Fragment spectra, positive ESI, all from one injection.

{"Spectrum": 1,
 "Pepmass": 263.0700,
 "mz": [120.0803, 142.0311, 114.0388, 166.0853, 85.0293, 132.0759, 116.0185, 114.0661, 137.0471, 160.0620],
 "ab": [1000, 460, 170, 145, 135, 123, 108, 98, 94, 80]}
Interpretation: Small ions: 120.0803 C8H10N+. Possible markers: 120.0803 (phenylalanine immonium). Retention 31 s.

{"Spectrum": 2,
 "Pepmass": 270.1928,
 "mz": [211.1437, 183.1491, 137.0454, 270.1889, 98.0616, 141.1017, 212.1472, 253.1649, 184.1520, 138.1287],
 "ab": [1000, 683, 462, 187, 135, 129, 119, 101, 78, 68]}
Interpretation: C12H24N5O2+; most likely C12H23N5O2 as [M+H]+. No structure assigned. Likely class: Carboxylic acids and derivatives. Estimated probability 0.84. Retention 50 s.
Chance of each structure for C12H23N5O2 [M+H]+: cyclo(L-Leu-Arg), CC(C)CC1NC(=O)C(CCCNC(=N)N)NC1=O (0.43); CCC(C)C1NC(=O)C(CCCNC(=N)N)NC1=O (in silico) (0.06); something else (0.51)
Peak formulas, by exact mass: 253.1649 = C12H21N4O2+ (loss of NH3); 211.1437 = C11H19N2O2+ (loss of CH5N3); 183.1491 = C10H19N2O+ (loss of C2H5N3O); 141.1017 = C7H13N2O+; 138.1287 = C9H16N+; 137.0454 = C5H5N4O+

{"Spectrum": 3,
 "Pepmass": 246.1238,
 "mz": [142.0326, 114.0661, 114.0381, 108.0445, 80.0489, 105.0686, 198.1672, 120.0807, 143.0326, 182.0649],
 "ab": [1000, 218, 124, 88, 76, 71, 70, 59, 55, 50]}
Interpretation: Composition C13H16N3O2+; not identified further. This ion alone may not settle the call. Some main peaks are unassigned, so the spectrum may be mixed. Retention 56 s.

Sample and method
Source given for the study: food metagenome
Mass spectrometer: maXis
Preparation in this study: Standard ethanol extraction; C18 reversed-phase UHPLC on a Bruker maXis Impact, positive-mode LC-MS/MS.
Sample metadata: method: C18 RP-UHPLC, positive mode, maXis Impact; extract: ethanol
Project: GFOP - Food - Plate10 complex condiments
